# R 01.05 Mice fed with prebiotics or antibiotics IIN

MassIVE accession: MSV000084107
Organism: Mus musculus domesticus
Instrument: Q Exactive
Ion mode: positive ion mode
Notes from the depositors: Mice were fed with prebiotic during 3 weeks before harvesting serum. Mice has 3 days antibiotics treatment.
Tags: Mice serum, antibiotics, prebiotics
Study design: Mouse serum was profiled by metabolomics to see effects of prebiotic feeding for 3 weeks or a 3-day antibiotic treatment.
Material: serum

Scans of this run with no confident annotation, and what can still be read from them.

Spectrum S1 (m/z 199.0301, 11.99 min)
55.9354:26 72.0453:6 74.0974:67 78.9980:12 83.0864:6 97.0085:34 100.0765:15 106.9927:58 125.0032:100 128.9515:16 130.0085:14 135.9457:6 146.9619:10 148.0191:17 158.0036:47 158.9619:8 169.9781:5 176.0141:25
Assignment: By mass alone: 72.0453 C3H6NO+.

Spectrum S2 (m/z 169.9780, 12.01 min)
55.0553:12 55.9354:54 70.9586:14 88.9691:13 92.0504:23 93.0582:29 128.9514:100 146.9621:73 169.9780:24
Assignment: Likely inorganic or metal-containing ion.

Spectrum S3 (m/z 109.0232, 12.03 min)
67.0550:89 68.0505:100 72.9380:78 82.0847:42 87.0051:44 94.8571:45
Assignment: Likely inorganic or metal-containing ion. A better scan would help confirm this.
